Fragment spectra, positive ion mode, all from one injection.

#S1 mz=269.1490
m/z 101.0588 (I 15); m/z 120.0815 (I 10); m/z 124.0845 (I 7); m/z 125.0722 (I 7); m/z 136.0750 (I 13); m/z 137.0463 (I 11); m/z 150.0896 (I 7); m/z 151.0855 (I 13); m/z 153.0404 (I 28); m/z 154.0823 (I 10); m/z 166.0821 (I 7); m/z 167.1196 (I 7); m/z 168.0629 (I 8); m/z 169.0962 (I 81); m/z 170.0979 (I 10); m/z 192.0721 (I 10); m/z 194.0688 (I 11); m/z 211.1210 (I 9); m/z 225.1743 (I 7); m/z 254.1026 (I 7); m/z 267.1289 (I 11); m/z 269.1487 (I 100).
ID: Small ions: 167.1196 C9H15N2O+, 120.0815 C8H10N+. Observed at 0.6 min.

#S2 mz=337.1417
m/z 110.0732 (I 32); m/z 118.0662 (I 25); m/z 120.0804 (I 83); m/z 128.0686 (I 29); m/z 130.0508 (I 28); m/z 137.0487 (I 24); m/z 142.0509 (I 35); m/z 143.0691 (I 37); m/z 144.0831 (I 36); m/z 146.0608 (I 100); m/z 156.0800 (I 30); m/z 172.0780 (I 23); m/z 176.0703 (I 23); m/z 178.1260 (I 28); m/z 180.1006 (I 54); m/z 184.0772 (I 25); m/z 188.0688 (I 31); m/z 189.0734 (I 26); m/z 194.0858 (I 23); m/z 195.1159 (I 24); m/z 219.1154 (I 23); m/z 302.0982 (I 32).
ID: Small ions: 118.0662 C8H8N+. Observed at 1.1 min.

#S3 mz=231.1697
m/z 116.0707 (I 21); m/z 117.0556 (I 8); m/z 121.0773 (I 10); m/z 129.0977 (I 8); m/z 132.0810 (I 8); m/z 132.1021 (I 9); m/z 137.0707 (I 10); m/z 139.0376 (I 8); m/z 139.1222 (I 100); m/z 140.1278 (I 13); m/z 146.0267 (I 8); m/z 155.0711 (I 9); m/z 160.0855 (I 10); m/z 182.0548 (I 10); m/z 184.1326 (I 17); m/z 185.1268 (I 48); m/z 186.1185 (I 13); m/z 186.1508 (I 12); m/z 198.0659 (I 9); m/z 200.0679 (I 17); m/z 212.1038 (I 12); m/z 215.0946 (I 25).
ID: Ion formula probably C11H23N2O3+. A better scan would help confirm this. Observed at 0.7 min.
Peak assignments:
  186.1508: C10H20NO2+
  184.1326: C10H18NO2+
  139.1222: C8H15N2+
  132.1021: C6H14NO2+
  132.0810: C9H10N+
  121.0773: C7H9N2+
  117.0556: C5H9O3+
  116.0707: C5H10NO2+

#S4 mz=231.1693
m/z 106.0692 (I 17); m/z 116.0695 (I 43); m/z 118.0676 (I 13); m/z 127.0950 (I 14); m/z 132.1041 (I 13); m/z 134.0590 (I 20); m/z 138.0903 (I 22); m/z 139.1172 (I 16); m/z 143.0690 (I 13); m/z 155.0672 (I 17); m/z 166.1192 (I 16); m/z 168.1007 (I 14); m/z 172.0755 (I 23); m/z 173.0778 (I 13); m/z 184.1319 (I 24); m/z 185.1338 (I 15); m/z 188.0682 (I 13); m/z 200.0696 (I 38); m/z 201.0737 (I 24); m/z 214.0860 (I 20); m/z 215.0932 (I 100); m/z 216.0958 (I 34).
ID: Ion formula probably C11H23N2O3+. A better scan would help confirm this. Much of the strong signal is not assigned to this ion. Observed at 0.8 min.

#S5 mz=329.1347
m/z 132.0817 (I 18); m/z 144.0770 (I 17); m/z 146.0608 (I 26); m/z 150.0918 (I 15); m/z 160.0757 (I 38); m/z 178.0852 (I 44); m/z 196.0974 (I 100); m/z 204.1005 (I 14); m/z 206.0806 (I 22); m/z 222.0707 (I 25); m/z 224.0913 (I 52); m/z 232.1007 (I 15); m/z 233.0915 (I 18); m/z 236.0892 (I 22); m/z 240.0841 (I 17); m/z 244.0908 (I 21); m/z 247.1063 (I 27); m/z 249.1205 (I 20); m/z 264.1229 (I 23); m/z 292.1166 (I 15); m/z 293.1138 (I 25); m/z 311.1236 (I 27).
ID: Likely formula C14H20N2O7 ([M+H]+, ion C14H21N2O7+). Observed at 0.7 min.
Peak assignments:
  311.1236: C14H19N2O6+
  293.1138: C14H17N2O5+
  233.0915: C12H13N2O3+
  224.0913: C11H14NO4+
  206.0806: C11H12NO3+
  196.0974: C10H14NO3+
  178.0852: C10H12NO2+
  160.0757: C10H10NO+
  150.0918: C9H12NO+
  146.0608: C9H8NO+
  132.0817: C9H10N+

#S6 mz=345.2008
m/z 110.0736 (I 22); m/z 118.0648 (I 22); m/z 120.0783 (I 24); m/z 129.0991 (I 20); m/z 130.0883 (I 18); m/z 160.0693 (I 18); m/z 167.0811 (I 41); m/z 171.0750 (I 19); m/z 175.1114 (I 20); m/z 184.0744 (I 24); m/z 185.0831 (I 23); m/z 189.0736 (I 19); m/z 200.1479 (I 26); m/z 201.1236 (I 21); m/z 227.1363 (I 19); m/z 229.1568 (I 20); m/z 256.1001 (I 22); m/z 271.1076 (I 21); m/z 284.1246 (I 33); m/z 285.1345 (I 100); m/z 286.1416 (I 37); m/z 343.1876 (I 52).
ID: Formula candidates: C16H29N2O6+ 0.12. Observed at 1.2 min.

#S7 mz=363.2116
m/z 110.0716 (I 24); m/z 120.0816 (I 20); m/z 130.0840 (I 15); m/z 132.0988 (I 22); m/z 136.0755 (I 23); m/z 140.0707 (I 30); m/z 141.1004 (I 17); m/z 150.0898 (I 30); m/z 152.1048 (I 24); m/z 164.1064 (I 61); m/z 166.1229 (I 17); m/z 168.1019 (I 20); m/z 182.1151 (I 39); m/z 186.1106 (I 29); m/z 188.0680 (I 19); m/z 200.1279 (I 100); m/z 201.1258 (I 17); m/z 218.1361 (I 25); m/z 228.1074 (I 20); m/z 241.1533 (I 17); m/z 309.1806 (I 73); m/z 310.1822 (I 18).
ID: Mass differences fit 3 H2O to 309.1806. Small ions: 120.0816 C8H10N+. Often a marker: 120.0816 (phenylalanine immonium); isomers are possible. Observed at 1.0 min.

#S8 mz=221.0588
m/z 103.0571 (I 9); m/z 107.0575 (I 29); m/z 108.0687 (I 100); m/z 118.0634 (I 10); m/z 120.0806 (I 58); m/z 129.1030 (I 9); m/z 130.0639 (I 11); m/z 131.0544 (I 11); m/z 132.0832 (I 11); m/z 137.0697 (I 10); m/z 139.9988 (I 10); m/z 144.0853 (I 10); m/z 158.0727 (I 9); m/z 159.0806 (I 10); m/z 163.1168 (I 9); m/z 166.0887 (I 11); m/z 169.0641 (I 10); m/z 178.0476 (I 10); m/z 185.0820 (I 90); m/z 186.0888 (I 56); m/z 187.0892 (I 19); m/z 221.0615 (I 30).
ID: Likely formula C10H9ClN4 ([M+H]+, ion C10H10ClN4+). A better scan would help confirm this. Observed at 1.1 min.
Peak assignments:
  221.0615: C10H10ClN4+ (precursor)
  185.0820: C10H9N4+
  158.0727: C9H8N3+
  120.0806: C8H10N+
Possible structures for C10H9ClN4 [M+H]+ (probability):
  0.26 4-N-(6-chloropyridazin-3-yl)benzene-1,4-diamine, Nc1ccc(Nc2ccc(Cl)nn2)cc1
  0.04 4-N-(5-chloropyrimidin-2-yl)benzene-1,4-diamine, Nc1ccc(Nc2ncc(Cl)cn2)cc1
  0.03 Nc1ccc(Nc2nccc(Cl)n2)cc1 (in silico)
  0.67 none of these

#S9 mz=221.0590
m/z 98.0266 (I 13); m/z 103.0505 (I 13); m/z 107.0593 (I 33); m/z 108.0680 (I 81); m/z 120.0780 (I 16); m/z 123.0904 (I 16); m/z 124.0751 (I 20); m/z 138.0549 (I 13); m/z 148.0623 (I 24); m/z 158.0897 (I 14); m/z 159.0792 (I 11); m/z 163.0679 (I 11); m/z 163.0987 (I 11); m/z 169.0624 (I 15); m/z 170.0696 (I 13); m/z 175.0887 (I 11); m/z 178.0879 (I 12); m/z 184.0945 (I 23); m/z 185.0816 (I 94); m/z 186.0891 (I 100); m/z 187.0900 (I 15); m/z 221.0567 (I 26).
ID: Likely formula C10H9ClN4 ([M+H]+, ion C10H10ClN4+). A better scan would help confirm this. Observed at 0.7 min.
Peak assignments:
  185.0816: C10H9N4+
  107.0593: C6H7N2+

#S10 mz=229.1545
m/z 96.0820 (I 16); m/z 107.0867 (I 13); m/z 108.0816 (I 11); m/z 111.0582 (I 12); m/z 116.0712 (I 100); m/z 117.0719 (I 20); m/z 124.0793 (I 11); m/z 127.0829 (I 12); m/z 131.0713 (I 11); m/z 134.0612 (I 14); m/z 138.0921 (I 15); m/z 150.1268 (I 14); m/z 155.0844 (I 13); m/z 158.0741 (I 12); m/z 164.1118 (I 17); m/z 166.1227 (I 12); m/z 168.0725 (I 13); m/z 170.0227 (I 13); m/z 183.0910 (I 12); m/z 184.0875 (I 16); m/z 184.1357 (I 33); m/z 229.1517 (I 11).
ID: Likely formula C11H20N2O3 ([M+H]+, ion C11H21N2O3+). A better scan would help confirm this. Observed at 1.0 min.
Peak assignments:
  166.1227: C10H16NO+
  150.1268: C10H16N+
  138.0921: C8H12NO+
  134.0612: C8H8NO+
  131.0713: C6H11O3+
  116.0712: C5H10NO2+
  108.0816: C7H10N+
  107.0867: C8H11+
  96.0820: C6H10N+

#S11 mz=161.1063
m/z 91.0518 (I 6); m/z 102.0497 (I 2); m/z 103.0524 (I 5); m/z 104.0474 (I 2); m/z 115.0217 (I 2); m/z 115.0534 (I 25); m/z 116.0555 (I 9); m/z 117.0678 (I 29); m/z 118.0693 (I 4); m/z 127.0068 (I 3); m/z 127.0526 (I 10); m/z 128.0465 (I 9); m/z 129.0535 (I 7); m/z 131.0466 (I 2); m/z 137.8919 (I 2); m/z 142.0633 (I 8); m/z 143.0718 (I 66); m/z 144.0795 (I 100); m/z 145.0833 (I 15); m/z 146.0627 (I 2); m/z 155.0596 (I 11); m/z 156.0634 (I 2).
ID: Mass differences fit NH3 to 144.0795. Formula candidates: C8H14N2Na+ 0.10. Observed at 1.3 min.

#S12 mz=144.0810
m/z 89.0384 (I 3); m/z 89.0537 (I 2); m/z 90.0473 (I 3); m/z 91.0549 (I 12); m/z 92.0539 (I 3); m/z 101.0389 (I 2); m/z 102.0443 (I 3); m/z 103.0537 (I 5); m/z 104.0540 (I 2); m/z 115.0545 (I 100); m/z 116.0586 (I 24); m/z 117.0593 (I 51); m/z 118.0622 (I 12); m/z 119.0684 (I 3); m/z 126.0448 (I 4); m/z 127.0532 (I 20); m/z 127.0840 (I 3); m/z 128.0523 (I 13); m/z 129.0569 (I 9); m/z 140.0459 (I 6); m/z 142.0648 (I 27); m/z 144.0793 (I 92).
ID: Mass differences fit NH3 to 127.0532. Small ions: 115.0545 C9H7+, 91.0549 C7H7+. Observed at 1.4 min.

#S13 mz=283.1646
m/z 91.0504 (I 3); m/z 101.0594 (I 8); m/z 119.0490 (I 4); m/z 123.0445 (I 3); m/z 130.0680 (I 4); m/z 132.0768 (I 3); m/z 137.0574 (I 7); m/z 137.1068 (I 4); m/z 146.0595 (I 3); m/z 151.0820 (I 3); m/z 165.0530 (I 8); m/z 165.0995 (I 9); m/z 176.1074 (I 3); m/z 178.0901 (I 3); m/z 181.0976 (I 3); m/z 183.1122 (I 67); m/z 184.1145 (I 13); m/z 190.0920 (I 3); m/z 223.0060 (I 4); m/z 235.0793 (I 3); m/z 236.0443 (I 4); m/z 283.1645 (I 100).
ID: Formula candidates: C14H23N2O4+ 0.20. Observed at 1.3 min.

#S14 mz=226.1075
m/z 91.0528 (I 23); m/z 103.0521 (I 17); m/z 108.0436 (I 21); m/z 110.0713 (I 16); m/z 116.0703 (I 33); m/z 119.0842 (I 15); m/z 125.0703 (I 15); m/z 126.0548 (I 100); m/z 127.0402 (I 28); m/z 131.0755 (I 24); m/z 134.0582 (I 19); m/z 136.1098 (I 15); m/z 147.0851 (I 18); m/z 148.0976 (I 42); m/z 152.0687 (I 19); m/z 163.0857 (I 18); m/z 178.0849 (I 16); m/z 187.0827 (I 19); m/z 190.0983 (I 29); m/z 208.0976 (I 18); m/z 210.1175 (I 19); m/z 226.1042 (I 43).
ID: Composition C11H16NO4+; not identified further. A better scan would help confirm this. Observed at 0.7 min.

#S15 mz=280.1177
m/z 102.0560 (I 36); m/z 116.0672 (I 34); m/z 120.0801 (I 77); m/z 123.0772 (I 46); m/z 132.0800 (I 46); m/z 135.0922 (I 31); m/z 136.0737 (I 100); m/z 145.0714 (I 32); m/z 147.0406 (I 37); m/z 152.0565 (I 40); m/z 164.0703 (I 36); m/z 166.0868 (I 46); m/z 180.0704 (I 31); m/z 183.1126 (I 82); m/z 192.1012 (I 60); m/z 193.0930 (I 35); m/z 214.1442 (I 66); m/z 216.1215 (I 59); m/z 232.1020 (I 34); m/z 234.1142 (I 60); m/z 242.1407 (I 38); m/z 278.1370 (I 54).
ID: Ion formula probably C14H18NO5+. A better scan would help confirm this. Observed at 0.6 min.

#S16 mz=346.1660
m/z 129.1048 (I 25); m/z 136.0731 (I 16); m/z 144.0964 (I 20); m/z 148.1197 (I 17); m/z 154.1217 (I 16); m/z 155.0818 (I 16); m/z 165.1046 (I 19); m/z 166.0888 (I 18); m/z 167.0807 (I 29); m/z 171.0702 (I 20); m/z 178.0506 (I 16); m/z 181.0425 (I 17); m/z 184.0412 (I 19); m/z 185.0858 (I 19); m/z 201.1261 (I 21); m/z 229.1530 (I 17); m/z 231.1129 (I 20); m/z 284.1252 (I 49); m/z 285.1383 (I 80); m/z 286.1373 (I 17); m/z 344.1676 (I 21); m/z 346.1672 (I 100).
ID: Ion formula probably C19H24NO5+. A better scan would help confirm this. Observed at 1.1 min.

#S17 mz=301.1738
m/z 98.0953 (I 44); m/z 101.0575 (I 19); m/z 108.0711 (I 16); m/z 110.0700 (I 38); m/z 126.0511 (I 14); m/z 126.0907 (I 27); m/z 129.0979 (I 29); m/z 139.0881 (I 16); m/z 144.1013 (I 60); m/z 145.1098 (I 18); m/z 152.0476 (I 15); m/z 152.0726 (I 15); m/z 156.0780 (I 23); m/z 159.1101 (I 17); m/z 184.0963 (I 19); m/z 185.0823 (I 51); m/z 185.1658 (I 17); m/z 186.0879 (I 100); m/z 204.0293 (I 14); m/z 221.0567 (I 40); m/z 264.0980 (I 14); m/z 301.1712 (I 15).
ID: Small ions: 98.0953 C6H12N+. Observed at 0.9 min.

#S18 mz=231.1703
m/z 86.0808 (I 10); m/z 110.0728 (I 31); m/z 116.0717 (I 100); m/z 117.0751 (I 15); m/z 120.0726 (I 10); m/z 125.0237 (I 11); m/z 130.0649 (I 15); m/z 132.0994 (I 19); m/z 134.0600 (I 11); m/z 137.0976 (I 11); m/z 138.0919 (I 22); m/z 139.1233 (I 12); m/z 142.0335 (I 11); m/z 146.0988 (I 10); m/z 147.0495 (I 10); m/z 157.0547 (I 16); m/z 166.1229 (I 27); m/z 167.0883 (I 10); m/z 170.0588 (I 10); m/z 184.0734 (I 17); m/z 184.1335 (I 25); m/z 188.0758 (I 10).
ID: Ion formula probably C11H23N2O3+. A better scan would help confirm this. Observed at 1.0 min.
Peak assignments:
  184.1335: C10H18NO2+
  166.1229: C10H16NO+
  139.1233: C8H15N2+
  138.0919: C8H12NO+
  137.0976: C9H13O+
  125.0237: C6H5O3+
  116.0717: C5H10NO2+

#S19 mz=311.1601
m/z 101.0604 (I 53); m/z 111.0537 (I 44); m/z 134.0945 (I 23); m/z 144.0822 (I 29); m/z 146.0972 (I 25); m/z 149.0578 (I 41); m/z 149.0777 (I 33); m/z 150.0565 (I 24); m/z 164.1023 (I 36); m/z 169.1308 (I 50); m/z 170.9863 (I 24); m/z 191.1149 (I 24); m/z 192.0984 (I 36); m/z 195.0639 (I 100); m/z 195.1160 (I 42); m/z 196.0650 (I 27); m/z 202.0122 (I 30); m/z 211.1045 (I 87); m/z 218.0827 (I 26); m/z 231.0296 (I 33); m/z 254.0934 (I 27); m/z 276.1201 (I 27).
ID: Mass differences fit H2O + NH3 to 276.1201. Small ions: 146.0972 C10H12N+, 144.0822 C10H10N+. Observed at 1.3 min.

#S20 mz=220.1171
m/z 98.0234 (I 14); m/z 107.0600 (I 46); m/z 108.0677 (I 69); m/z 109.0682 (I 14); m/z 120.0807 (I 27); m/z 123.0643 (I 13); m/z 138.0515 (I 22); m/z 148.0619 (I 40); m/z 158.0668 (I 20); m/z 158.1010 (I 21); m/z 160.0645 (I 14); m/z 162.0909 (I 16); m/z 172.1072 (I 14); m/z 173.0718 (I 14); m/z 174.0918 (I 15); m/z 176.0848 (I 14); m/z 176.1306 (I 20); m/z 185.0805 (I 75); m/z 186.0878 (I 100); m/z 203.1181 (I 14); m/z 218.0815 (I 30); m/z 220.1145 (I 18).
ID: Ion formula probably C9H18NO5+. A better scan would help confirm this. Observed at 0.6 min.

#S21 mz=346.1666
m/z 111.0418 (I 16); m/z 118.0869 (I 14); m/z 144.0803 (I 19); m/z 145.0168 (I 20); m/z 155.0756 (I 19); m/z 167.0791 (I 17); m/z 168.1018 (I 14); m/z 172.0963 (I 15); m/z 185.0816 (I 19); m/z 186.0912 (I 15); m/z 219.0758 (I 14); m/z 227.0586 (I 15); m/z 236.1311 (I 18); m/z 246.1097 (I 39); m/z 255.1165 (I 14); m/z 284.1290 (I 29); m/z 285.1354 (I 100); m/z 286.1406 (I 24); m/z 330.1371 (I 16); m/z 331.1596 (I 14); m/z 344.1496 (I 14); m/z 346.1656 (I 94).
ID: Small ions: 118.0869 C5H12NO2+. Observed at 1.2 min.

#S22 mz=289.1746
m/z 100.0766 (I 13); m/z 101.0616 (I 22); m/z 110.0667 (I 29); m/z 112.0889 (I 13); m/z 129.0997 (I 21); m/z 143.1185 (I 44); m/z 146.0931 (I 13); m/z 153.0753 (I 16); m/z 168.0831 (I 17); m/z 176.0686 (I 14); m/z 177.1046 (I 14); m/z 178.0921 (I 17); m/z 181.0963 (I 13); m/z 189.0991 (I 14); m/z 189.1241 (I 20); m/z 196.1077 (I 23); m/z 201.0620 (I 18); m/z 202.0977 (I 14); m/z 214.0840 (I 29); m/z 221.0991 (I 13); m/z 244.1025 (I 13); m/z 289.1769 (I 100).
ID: Not annotated. Observed at 1.0 min.

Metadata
Organisms in the study include: Homo sapiens, Rattus norvegicus
Instrument: maXis
Preparation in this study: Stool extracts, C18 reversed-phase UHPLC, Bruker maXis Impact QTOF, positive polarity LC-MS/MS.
Material: stool
Method: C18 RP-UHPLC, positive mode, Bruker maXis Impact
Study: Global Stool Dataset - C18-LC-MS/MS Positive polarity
Tags: Stool
